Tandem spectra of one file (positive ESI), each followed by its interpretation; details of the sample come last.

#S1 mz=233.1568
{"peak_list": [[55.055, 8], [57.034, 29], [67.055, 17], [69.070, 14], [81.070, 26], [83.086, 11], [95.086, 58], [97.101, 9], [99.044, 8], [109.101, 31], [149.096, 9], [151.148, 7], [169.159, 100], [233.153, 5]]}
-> Ion C12H25O2S+, likely [M+H]+ of C12H24O2S; structure open. (p = 0.77). Elutes at 3.5 min.
Annotated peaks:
- 55.055 C4H7+
- 57.034 C3H5O+
- 67.055 C5H7+
- 69.070 C5H9+
- 81.070 C6H9+
- 83.086 C6H11+
- 95.086 C7H11+
- 97.101 C7H13+
- 99.044 C5H7O2+
- 109.101 C8H13+
- 151.148 C11H19+
- 169.159 C11H21O+

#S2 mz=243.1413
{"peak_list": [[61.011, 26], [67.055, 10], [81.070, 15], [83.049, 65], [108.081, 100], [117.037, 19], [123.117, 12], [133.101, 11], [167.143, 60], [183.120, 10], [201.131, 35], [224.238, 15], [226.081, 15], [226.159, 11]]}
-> Ion C13H23O2S+, likely [M+H]+ of C13H22O2S; structure open. (p = 0.92). Elutes at 3.6 min.
Ranked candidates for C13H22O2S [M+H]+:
- S-(3-oxoundec-4-enyl) ethanethioate, CCCCCCC=CC(=O)CCSC(C)=O (18%)
- other (82%)
Annotated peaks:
- 61.011 C2H5S+
- 67.055 C5H7+
- 81.070 C6H9+
- 83.049 C5H7O+
- 117.037 C5H9OS+
- 123.117 C9H15+
- 133.101 C10H13+
- 167.143 C11H19O+
- 183.120 C11H19S+
- 201.131 C11H21OS+

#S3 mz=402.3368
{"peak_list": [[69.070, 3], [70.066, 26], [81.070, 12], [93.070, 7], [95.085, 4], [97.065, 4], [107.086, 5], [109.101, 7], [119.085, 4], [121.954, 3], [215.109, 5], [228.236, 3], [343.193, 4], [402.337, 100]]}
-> Tentative composition C26H44NO2+. (p = 0.88). Elutes at 3.6 min.
Ranked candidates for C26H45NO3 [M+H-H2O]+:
- CCCC=CC=CC(=O)OC1CC2C(CCCCC(O)CCC)CCCC2NC1C (30%)
- other (70%)
Annotated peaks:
- 69.070 C5H9+
- 70.066 C4H8N+
- 81.070 C6H9+
- 93.070 C7H9+
- 95.085 C7H11+
- 97.065 C6H9O+
- 107.086 C8H11+
- 109.101 C8H13+
- 119.085 C9H11+
- 402.337 C26H44NO2+ precursor

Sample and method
Source given for the study: environmental samples
Acquired on: Q Exactive
Preparation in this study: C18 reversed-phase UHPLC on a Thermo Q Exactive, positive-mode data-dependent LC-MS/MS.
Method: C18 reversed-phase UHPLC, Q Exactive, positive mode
Data set: EMP 500 Metabolomics
